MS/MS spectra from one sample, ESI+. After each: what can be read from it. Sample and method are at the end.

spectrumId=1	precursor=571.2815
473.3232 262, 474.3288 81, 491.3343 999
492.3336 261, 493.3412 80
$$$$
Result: The ion is C26H48KN2O7S+. Another ion of the same compound would help confirm this. Some main peaks are unassigned, so the spectrum may be mixed. RT = 4.4 min

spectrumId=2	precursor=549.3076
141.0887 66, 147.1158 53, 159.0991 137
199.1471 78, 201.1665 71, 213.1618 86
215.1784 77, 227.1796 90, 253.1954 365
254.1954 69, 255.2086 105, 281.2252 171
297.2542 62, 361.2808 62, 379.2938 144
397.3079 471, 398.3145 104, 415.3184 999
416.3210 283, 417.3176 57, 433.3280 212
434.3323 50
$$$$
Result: The ion is C27H49O9S+. A better scan would help confirm this. Some main peaks are unassigned, so the spectrum may be mixed. RT = 4.5 min

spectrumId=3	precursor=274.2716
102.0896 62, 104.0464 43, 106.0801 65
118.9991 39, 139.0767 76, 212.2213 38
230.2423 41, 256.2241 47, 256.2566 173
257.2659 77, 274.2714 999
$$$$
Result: The ion is C16H36NO2+. A better scan would help confirm this. RT = 4.8 min

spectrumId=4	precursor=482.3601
104.1046 586, 105.1058 120, 124.9985 239 (C2H6O4P+)
139.9979 54, 169.1843 50, 184.0724 999 (C5H15NO4P+)
185.0779 104, 195.0730 53, 212.9951 89
454.1869 53, 482.3531 243
$$$$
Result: Probably LPC O-16:0, C24H52NO6P, as [M+H]+. Estimated probability 0.87. RT = 6.0 min

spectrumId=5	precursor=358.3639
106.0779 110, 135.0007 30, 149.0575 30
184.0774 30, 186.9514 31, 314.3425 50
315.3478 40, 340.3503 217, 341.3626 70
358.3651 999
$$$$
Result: The ion is C22H48NO2+. A better scan would help confirm this. RT = 6.1 min

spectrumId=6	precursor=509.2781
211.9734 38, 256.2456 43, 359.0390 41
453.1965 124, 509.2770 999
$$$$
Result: Best ion formula, uncertain: C29H43NaO4P+. Another ion of the same compound would help confirm this. RT = 7.1 min

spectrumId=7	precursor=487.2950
106.9583 48, 219.0574 46, 263.0460 682 (C13H12O4P+)
264.0520 73, 319.1084 999 (C17H20O4P+), 320.0797 64
320.1097 268, 337.1053 70, 353.2661 72
375.0045 46, 375.0607 64, 375.1660 964
376.1718 311, 377.1780 52, 431.2345 65 (C25H36O4P+ (loss of C4H8))
485.1117 83
$$$$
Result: Tentatively CC(C)(C)c1cc2c(c(C(C)(C)C)c1)OP(=O)(O)Oc1c(cc(C(C)(C)C)cc1C(C)(C)C)C2 (C29H43O4P, [M+H]+). Class: Organic phosphoric acids and derivatives. Estimated probability 0.58. RT = 7.1 min.
Chance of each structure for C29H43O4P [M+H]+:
  CC(C)(C)c1cc2c(c(C(C)(C)C)c1)OP(=O)(O)Oc1c(cc(C(C)(C)C)cc1C(C)(C)C)C2: 58%
  other: 42%

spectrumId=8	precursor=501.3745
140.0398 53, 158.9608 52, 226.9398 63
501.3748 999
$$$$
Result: The ion is C26H54NaO7+. Another ion of the same compound would help confirm this. RT = 7.2 min

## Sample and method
Instrument: maXis
This injection: run type: blank; method: positive mode LC-MS/MS, maXis
Project: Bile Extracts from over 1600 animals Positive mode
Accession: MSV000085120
